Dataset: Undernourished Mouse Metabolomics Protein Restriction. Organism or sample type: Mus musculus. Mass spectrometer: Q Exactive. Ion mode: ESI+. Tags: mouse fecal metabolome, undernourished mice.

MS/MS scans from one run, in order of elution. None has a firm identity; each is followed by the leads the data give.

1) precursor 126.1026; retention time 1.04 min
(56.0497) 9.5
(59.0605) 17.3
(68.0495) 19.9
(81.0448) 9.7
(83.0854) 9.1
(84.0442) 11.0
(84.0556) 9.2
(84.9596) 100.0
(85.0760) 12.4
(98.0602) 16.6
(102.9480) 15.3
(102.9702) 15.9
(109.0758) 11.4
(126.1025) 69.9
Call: Ion formula probably C6H12N3+.

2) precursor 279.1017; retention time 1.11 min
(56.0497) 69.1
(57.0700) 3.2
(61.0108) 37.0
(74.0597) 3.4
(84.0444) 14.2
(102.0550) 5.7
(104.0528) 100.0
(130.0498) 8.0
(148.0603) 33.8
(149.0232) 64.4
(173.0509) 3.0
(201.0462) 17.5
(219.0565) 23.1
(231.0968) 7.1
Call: Tentative formulas, best first: C10H19N2O5S+ (99% of fragment height). The first would be C10H18N2O5S as [M+H]+. Under C10H19N2O5S+: assigned ions: 231.0968 C9H15N2O5+, 149.0232 C8H5O3+, 148.0603 C5H10NO4+, 130.0498 C5H8NO3+, 104.0528 C4H10NS+, 102.0550 C4H8NO2+, 84.0444 C4H6NO+, 61.0108 C2H5S+, 56.0497 C3H6N+. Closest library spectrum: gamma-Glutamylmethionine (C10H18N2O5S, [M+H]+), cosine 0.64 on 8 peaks; too weak to name it. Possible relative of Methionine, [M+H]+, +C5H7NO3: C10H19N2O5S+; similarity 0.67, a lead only.

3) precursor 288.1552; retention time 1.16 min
(60.0559) 17.0
(70.0651) 100.0 <C4H8N+>
(83.0603) 10.6 <C4H7N2+>
(84.0444) 6.2 <C4H6NO+>
(109.0759) 5.3 <C6H9N2+>
(110.0599) 11.6 <C6H8NO+>
(112.0869) 9.2 <C5H10N3+>
(125.0709) 44.8 <C6H9N2O+>
(151.0865) 8.4 <C8H11N2O+>
(152.0706) 5.4 <C8H10NO2+>
(167.0814) 49.1 <C8H11N2O2+>
(169.0967) 8.4 <C8H13N2O2+>
(175.1193) 19.6
(271.1768) 9.4
Call: Ion formula probably C12H22N3O5+.

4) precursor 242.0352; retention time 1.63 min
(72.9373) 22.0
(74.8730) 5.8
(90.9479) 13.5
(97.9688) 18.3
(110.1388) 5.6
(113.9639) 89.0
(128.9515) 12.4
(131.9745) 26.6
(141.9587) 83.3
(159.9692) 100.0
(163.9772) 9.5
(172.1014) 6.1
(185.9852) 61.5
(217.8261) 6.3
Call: Reads as inorganic or metal-containing ion.

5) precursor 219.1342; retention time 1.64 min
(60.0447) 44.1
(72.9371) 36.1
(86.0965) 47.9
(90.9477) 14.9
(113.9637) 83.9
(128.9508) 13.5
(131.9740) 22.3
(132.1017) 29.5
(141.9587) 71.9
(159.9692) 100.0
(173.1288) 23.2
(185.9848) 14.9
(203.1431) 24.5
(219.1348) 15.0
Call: Ion formula probably C9H19N2O4+. This scan alone may not settle the call. Much of the strong signal is not assigned to this ion.

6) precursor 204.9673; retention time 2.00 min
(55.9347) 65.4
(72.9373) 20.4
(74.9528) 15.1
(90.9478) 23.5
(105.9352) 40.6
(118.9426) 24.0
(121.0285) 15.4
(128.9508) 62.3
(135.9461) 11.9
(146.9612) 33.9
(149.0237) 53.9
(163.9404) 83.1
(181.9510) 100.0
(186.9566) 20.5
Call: Reads as inorganic or metal-containing ion.

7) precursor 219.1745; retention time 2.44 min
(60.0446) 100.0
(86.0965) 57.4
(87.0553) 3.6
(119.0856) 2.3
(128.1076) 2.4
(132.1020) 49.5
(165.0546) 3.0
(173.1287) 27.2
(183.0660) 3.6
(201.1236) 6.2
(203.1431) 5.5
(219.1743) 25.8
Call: No confident formula. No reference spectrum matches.

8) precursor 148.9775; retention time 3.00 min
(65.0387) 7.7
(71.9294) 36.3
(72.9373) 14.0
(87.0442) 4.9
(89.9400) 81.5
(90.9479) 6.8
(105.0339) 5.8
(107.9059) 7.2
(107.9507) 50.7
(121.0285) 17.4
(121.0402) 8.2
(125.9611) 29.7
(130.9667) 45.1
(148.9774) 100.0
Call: Reads as inorganic or metal-containing ion.

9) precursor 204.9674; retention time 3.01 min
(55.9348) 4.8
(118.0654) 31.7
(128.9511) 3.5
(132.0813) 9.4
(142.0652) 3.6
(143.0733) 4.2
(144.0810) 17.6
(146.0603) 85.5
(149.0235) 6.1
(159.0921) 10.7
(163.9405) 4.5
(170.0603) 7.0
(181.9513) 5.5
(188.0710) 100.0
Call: Reads as inorganic or metal-containing ion. This scan alone may not settle the call.

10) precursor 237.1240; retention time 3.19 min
(69.0068) 5.3 <C2HN2O+>
(86.0966) 17.8 <C5H12N+>
(87.0999) 7.8
(120.0809) 100.0 <C8H10N+>
(166.0865) 83.2 <C9H12NO2+ (loss of C3H5NO)>
(192.0877) 6.8
(213.9234) 8.8
(213.9434) 6.5
(237.1239) 8.3 <precursor>
Call: C12H17N2O3+; most likely C12H16N2O3 as [M+H]+. No structure assigned. Likely class: Carboxylic acids and derivatives. This scan alone may not settle the call.
Structure candidates for C12H16N2O3 [M+H]+, most likely first: Ala-phe, CC(N)C(=O)NC(Cc1ccccc1)C(=O)O 0.28; not listed 0.72

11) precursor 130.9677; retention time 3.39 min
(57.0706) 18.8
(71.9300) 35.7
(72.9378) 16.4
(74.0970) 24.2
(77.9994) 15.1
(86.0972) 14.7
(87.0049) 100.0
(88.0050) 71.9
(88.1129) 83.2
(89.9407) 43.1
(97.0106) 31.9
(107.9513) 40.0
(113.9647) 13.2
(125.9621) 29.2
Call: Likely iron adduct ion: FeC2H5NO2+. This scan alone may not settle the call.

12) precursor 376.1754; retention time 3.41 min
(56.0501) 11.7 <C3H6N+>
(70.0294) 17.6 <C3H4NO+>
(74.0243) 15.6 <C2H4NO2+>
(84.0452) 100.0 <C4H6NO+>
(85.0293) 9.6 <C4H5O2+>
(86.0972) 41.2 <C5H12N+>
(102.0559) 96.4 <C4H8NO2+>
(130.0513) 11.8 <C5H8NO3+>
(132.1031) 16.5 <C6H14NO2+>
(146.9509) 7.1
(182.0460) 13.0 <C8H8NO4+>
(199.0733) 19.2
(217.0839) 61.7
(245.0791) 79.8
Call: Tentatively Asp-Glu-Leu, CC(C)CC(NC(=O)C(CCC(=O)O)NC(=O)C(N)CC(=O)O)C(=O)O or a related isomer (C15H25N3O8, [M+H]+).
Structure candidates for C15H25N3O8 [M+H]+, most likely first: Asp-Glu-Ile, CCC(C)C(NC(=O)C(CCC(=O)O)NC(=O)C(N)CC(=O)O)C(=O)O 0.09; Asp-Glu-Leu, CC(C)CC(NC(=O)C(CCC(=O)O)NC(=O)C(N)CC(=O)O)C(=O)O 0.08; not listed 0.83

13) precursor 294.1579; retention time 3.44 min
(81.0706) 100.0 <C6H9+>
(86.0971) 7.4 <C5H12N+>
(97.0294) 30.1 <C5H5O2+>
(99.0453) 6.5 <C5H7O2+>
(99.0812) 28.4 <C6H11O+>
(115.0403) 9.1 <C5H7O3+>
(120.0822) 8.9 <C8H10N+>
(123.1182) 6.9 <C9H15+>
(127.0764) 85.1 <C7H11O2+>
(143.0951) 8.2
(145.0508) 12.2 <C6H9O4+>
(202.1091) 10.5 <C9H16NO4+ (loss of C3H8O3)>
(213.1150) 7.5 <C11H17O4+ (loss of CH7NO3)>
(259.1207) 7.2 <C12H19O6+ (loss of H2O + NH3)>
Call: Ion formula probably C12H24NO7+. This spectrum alone may not be enough to confirm it.

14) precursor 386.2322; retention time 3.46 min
(55.0553) 5.4 <C4H7+>
(70.0658) 5.2 <C4H8N+>
(83.0611) 13.9 <C4H7N2+>
(84.9362) 4.9
(95.0609) 12.7 <C5H7N2+>
(102.0928) 5.9 <C5H12NO+>
(110.0724) 97.0 <C5H8N3+>
(112.0873) 6.1 <C5H10N3+>
(156.0780) 14.3 <C6H10N3O2+>
(207.7766) 4.9
(340.2251) 23.8 <C17H30N3O4+ (loss of CH2O2)>
(373.3249) 5.4
(386.2314) 100.0 <precursor>
Call: Ion formula probably C18H32N3O6+. Likely class: Carboxylic acids and derivatives.

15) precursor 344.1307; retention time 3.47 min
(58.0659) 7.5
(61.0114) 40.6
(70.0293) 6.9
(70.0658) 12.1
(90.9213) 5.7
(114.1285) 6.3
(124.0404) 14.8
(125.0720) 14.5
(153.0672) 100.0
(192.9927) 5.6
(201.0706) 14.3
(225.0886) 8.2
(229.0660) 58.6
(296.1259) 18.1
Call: Neutral losses: CH4S to 296.1259. By mass alone: 114.1285 C7H16N+, 70.0658 C4H8N+, 70.0293 C3H4NO+, 58.0659 C3H8N+. No confident formula. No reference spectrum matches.

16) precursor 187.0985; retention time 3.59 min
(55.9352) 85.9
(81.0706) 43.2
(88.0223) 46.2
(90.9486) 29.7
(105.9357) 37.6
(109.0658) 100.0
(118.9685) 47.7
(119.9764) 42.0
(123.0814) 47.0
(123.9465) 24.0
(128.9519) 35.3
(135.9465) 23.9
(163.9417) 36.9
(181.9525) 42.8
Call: Composition C9H15O4+; not identified further. This scan alone may not settle the call. Much of the strong signal is not assigned to this ion.

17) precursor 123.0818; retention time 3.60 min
(61.0308) 1.8
(67.0548) 9.8 <C5H7+ (loss of C3H4O)>
(79.0188) 3.2 <C5H3O+ (loss of C3H8)>
(81.0705) 4.3 <C6H9+ (loss of C2H2O)>
(88.0241) 2.4
(95.0502) 10.3 <C6H7O+ (loss of C2H4)>
(95.0863) 6.0 <C7H11+ (loss of CO)>
(96.0452) 3.7
(123.0816) 100.0 <precursor>
Call: Ion formula probably C8H11O+. This scan alone may not settle the call.

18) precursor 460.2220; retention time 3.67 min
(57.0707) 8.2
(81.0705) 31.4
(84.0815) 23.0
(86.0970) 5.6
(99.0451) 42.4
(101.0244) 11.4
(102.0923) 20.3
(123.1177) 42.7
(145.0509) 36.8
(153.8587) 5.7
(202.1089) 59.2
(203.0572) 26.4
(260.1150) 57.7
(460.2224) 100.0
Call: By mass alone: 123.1177 C9H15+, 86.0970 C5H12N+, 84.0815 C5H10N+, 81.0705 C6H9+, 57.0707 C4H9+. Commonly read as 84.0815 (lysine or pipecolate immonium), though other structures fit. Tentative formulas, best first: C21H34NO10+ (90% of fragment height). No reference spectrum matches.

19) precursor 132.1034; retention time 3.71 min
(69.0704) 5.8 <C5H9+ (loss of CH5NO2)>
(78.9994) 2.1
(79.9976) 2.7
(86.0972) 100.0 <C5H12N+ (loss of CH2O2)>
(88.0050) 28.5
(89.0027) 15.6
(97.0105) 12.8
(98.0082) 9.6
(115.9651) 4.2
(132.1030) 3.6 <precursor>
Call: C6H14NO2+; most likely C6H13NO2 as [M+H]+. No structure assigned. Likely class: Carboxylic acids and derivatives. This scan alone may not settle the call.
Structure candidates for C6H13NO2 [M+H]+, most likely first: Leucine, CC(C)CC(N)C(=O)O 0.11; Isoleucine, CCC(C)C(N)C(=O)O 0.05; Norleucine, CCCCC(N)C(=O)O 0.03; not listed 0.81

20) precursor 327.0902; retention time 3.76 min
(98.9848) 6.3
(111.0811) 2.3
(115.9201) 2.1
(134.0472) 16.3 <C5H4N5+>
(148.0258) 2.4
(152.0582) 3.4
(156.1220) 2.4
(165.0247) 13.5
(182.0512) 100.0
(208.0306) 90.6
(327.0882) 18.0 <precursor>
Call: [M+H]+ of C11H14N6O4S; best candidate, uncertain: CSc1nc(NC(=O)NC(C(=O)O)C(C)O)c2[nH]cnc2n1.
Structure candidates for C11H14N6O4S [M+H]+, most likely first: CSc1nc(NC(=O)NC(C(=O)O)C(C)O)c2[nH]cnc2n1 0.70; not listed 0.30

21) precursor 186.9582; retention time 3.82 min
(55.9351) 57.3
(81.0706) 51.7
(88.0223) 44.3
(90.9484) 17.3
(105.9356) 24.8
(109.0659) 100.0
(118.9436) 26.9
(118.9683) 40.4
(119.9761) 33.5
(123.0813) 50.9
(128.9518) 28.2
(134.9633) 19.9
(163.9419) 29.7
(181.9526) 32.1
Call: Reads as inorganic or metal-containing ion.

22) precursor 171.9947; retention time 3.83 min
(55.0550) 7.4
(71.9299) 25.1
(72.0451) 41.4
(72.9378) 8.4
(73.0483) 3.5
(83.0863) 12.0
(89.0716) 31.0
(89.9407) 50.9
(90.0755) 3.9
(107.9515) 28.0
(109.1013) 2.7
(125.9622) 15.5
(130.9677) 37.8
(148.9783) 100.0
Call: Reads as inorganic or metal-containing ion.

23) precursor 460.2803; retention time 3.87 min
(60.0451) 8.0 <C2H6NO+>
(72.0815) 17.0 <C4H10N+>
(84.0450) 18.2 <C4H6NO+>
(86.0971) 100.0 <C5H12N+>
(87.0560) 6.0 <C3H7N2O+>
(130.0510) 34.1 <C5H8NO3+>
(137.0610) 7.6 <C8H9O2+>
(147.0777) 61.7 <C5H11N2O3+>
(153.0197) 5.9 <C7H5O4+>
(173.1299) 44.9 <C8H17N2O2+>
(201.1248) 25.1 <C9H17N2O3+>
(260.1626) 40.5 <C11H22N3O4+>
(314.2106) 9.8
(415.1905) 18.9
Call: C20H38N5O7+; most likely C20H37N5O7 as [M+H]+. No structure assigned.

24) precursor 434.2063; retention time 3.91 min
(57.0343) 10.6 <C3H5O+>
(71.0498) 74.4 <C4H7O+>
(75.0448) 4.2 <C3H7O2+>
(83.0496) 7.2 <C5H7O+>
(85.0292) 100.0 <C4H5O2+>
(87.0447) 3.3
(91.0550) 17.3 <C7H7+>
(97.0294) 4.5 <C5H5O2+>
(111.0449) 5.3 <C6H7O2+>
(127.0401) 3.3
(129.0557) 43.9 <C6H9O3+>
(145.0506) 3.4
(147.0665) 26.6 <C6H11O4+>
(164.0933) 6.2 <C6H14NO4+>
Call: Tentatively CC1OC(OC2C(OCc3ccccc3)OC(CO)C(O)C2O)C(O)C(O)C1O or a related isomer (C19H28O10, [M+NH4]+). Likely class: Organooxygen compounds.
Structure candidates for C19H28O10 [M+NH4]+, most likely first: hydrangeifolin I, CC1OC(OCC2OC(OCc3ccccc3)C(O)C(O)C2O)C(O)C(O)C1O 0.15; CC1OC(OC2C(OCc3ccccc3)OC(CO)C(O)C2O)C(O)C(O)C1O 0.12; not listed 0.73

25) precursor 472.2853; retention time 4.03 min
(72.0814) 76.0 <C4H10N+>
(84.0815) 4.5 <C5H10N+>
(100.0767) 7.5 <C5H10NO+>
(107.0500) 35.2 <C7H7O+>
(112.1129) 6.1 <C7H14N+>
(137.0609) 48.0 <C8H9O2+>
(149.0611) 6.9 <C9H9O2+>
(179.0716) 7.6 <C10H11O3+>
(205.1351) 9.9 <C12H17N2O+>
(206.1192) 40.2 <C12H16NO2+>
(235.1462) 9.6
(236.1299) 42.2 <C13H18NO3+>
(455.2551) 5.9 <C26H35N2O5+ (loss of NH3)>
(472.2841) 100.0 <precursor>
Call: C26H38N3O5+; most likely C26H37N3O5 as [M+H]+. No structure assigned. Likely class: Phenols. This scan alone may not settle the call.
Structure candidates for C26H37N3O5 [M+H]+, most likely first: COc1cc(CCC(=O)NCCCN(CCCCN)C(=O)CCc2ccc(O)cc2)ccc1O (in silico) 0.10; COc1cc(CCC(=O)N(CCCCN)CCCNC(=O)CCc2ccc(O)cc2)ccc1O (in silico) 0.04; not listed 0.86

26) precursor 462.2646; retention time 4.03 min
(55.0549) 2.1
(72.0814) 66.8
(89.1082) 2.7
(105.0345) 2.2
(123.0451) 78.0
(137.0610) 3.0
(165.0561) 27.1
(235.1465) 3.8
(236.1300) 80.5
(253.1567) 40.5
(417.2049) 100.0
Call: Neutral losses: C2H7N to 417.2049. Tentative formulas, best first: C29H36NO4+ (89% of fragment height). The first would be C29H35NO4 as [M+H]+. Under C29H36NO4+: main product ions: 417.2049 C27H29O4+, 253.1567 C18H21O+, 236.1300 C13H18NO3+, 165.0561 C9H9O3+, 123.0451 C7H7O2+, 72.0814 C4H10N+. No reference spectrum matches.

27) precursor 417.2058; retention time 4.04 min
(72.0814) 88.0 <C4H10N+>
(89.1079) 2.5
(123.0452) 100.0 <C7H7O2+>
(137.0609) 4.1 <C8H9O2+>
(165.0562) 35.6 <C9H9O3+>
(235.1455) 4.5 <C13H19N2O2+>
(236.1301) 85.4 <C13H18NO3+>
(253.1568) 55.4
(417.2052) 63.6 <precursor>
Call: C22H29N2O6+; most likely C22H28N2O6 as [M+H]+. No structure assigned. Likely class: Phenols. This scan alone may not settle the call.
Structure candidates for C22H28N2O6 [M+H]+, most likely first: O=C(CCc1ccc(O)c(O)c1)NCCCCNC(=O)CCc1ccc(O)c(O)c1 (in silico) 0.16; O=C(CCc1ccc(O)cc1O)NCCCCNC(=O)CCc1ccc(O)cc1O 0.04; not listed 0.80

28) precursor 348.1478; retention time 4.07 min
(81.0706) 22.4 <C6H9+>
(107.0501) 14.1 <C7H7O+>
(109.0657) 23.7 <C7H9O+>
(123.0451) 100.0 <C7H7O2+>
(143.0501) 13.7 <C10H7O+>
(145.0659) 12.0 <C10H9O+>
(147.0452) 12.7 <C9H7O2+>
(149.0610) 12.9 <C9H9O2+>
(161.0611) 15.4 <C10H9O2+>
(169.0874) 21.0 <C9H13O3+>
(173.0611) 18.7 <C11H9O2+>
(175.0766) 27.2 <C11H11O2+>
(249.0933) 13.1 <C17H13O2+ (loss of CH9NO4)>
(348.1501) 13.4
Call: Ion formula probably C18H22NO6+.
Structure candidates for C18H18O6 [M+NH4]+, most likely first: sesamin dicatechol, Oc1ccc(C2OCC3C(c4ccc(O)c(O)c4)OCC23)cc1O 0.11; not listed 0.89

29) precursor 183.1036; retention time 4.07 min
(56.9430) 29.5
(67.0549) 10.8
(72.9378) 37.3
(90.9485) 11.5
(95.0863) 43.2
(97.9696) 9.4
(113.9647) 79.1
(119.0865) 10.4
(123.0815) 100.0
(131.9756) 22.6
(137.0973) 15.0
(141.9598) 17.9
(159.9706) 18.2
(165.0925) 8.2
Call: Ion formula probably C10H15O3+. This scan alone may not settle the call. Much of the strong signal is not assigned to this ion.
